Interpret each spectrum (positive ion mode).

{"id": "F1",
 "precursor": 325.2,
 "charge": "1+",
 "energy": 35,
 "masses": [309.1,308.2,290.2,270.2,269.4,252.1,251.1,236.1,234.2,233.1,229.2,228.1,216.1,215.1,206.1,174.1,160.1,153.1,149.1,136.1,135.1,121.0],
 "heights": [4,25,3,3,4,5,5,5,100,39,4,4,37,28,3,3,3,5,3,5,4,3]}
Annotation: Tentative composition C19H33O4+. The call may need more than this one scan. Observed at 88.8 min.

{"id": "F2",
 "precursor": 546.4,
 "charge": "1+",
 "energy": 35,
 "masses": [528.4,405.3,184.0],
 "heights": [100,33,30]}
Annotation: Tentative composition C30H48N3O6+. The call may need more than this one scan. Observed at 89.0 min.

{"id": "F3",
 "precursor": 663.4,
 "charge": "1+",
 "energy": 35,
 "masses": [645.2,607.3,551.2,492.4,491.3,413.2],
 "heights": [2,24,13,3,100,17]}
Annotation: Tentative composition C34H56NaO11+. The call may need more than this one scan. (p = 0.53). Observed at 89.0 min.

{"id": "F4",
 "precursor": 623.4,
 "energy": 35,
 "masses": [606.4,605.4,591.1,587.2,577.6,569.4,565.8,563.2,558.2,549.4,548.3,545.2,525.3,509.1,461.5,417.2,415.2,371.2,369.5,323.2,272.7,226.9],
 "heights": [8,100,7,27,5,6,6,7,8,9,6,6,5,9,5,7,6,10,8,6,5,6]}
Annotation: Tentative composition C30H51N6O8+. The call may need more than this one scan. Observed at 89.1 min.

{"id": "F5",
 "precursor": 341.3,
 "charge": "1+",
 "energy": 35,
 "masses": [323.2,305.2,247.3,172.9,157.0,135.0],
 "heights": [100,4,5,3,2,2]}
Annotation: Tentative composition C23H33O2+. The call may need more than this one scan. Observed at 89.2 min.

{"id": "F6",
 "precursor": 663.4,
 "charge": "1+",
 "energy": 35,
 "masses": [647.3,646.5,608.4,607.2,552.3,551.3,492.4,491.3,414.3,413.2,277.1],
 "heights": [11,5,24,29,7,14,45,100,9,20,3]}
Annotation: Tentative composition C34H56NaO11+. The call may need more than this one scan. Observed at 89.2 min.

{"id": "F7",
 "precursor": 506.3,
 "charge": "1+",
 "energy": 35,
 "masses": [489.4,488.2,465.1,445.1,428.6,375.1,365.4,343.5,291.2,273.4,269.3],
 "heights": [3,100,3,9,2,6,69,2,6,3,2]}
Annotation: Tentative composition C25H49NO7P+. The call may need more than this one scan. Observed at 89.3 min.

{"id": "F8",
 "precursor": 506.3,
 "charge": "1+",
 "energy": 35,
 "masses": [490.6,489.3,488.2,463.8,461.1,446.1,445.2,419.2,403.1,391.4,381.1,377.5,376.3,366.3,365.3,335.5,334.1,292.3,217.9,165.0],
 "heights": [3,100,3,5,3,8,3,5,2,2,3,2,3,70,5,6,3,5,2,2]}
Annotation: Tentative composition C25H49NO7P+. The call may need more than this one scan. Observed at 89.5 min.

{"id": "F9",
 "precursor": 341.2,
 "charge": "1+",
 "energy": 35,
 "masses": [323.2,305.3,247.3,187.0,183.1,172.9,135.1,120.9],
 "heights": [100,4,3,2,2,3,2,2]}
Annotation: Tentative composition C23H33O2+. The call may need more than this one scan. Observed at 89.5 min.

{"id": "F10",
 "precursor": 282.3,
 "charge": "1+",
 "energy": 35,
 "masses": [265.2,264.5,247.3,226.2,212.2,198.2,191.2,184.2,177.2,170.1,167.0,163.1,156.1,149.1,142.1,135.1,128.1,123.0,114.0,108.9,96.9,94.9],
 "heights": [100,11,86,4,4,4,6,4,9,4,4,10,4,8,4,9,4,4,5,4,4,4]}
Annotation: Tentative composition C18H36NO+. The call may need more than this one scan. Observed at 89.6 min.

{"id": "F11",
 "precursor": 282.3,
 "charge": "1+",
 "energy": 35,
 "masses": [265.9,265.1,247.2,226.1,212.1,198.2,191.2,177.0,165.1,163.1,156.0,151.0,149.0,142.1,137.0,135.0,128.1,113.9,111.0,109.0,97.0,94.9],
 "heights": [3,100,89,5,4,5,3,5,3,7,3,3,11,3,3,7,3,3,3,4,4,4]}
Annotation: Tentative composition C18H36NO+. The call may need more than this one scan. Observed at 89.6 min.

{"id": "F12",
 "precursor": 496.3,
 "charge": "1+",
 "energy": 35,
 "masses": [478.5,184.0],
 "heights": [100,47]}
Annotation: Tentative composition C24H51NO7P+. The call may need more than this one scan. Observed at 89.7 min.

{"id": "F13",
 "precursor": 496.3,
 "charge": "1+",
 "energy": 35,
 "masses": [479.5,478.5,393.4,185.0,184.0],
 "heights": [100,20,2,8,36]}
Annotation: Tentative composition C24H51NO7P+. The call may need more than this one scan. Observed at 89.8 min.

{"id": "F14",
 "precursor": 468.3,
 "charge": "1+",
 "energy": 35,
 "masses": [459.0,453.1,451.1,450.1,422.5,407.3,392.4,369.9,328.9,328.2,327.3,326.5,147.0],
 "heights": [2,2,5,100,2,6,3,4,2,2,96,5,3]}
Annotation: Tentative composition C22H47NO7P+. The call may need more than this one scan. Observed at 89.8 min.

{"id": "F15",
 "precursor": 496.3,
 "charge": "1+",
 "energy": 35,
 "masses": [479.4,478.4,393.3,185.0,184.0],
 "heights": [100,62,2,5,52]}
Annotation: Tentative composition C24H51NO7P+. The call may need more than this one scan. Observed at 89.8 min.

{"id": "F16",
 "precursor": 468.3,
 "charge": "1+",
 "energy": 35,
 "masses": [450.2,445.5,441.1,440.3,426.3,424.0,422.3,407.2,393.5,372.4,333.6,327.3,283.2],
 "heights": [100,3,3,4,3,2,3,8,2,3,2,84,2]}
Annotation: Tentative composition C22H47NO7P+. The call may need more than this one scan. Observed at 89.8 min.

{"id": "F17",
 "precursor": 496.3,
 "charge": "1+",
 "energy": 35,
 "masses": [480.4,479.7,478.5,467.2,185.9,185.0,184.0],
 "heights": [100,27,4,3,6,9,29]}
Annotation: Tentative composition C24H51NO7P+. The call may need more than this one scan. Observed at 89.9 min.

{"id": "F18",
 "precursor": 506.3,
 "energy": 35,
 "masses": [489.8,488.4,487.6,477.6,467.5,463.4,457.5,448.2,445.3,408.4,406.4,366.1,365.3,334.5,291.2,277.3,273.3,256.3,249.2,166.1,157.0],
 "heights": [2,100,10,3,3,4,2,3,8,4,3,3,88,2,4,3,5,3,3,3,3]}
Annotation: Tentative composition C25H49NO7P+. The call may need more than this one scan. Observed at 89.9 min.

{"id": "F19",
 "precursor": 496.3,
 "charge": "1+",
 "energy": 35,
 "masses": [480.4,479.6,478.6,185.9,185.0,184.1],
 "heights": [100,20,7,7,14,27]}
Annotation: Tentative composition C24H51NO7P+. The call may need more than this one scan. Observed at 89.9 min.

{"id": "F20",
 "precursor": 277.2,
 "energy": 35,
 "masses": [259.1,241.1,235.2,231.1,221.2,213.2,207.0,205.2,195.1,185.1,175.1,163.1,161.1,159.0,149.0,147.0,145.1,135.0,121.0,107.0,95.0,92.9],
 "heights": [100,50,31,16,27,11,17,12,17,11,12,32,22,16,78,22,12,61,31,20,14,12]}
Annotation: Tentative composition C18H29O2+. The call may need more than this one scan. Observed at 89.9 min.

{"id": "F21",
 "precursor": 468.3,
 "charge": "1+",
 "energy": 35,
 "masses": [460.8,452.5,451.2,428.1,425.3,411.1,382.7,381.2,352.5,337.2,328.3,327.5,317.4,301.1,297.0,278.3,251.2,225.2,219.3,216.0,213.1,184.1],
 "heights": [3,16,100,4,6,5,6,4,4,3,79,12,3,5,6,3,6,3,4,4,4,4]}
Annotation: Tentative composition C22H47NO7P+. The call may need more than this one scan. Observed at 89.9 min.

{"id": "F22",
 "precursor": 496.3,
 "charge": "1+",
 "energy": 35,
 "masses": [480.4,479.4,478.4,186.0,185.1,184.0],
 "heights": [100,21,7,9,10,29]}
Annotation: Tentative composition C24H51NO7P+. The call may need more than this one scan. Observed at 90.0 min.

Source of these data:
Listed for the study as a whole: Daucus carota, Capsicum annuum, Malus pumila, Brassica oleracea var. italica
MS platform: LTQ-FT (Thermo Fisher Scientific)
Run details: tissue: stalk and floret; isolate: KDRI2022_SE62_KP002; organism: Brassica oleracea var. italica
Project: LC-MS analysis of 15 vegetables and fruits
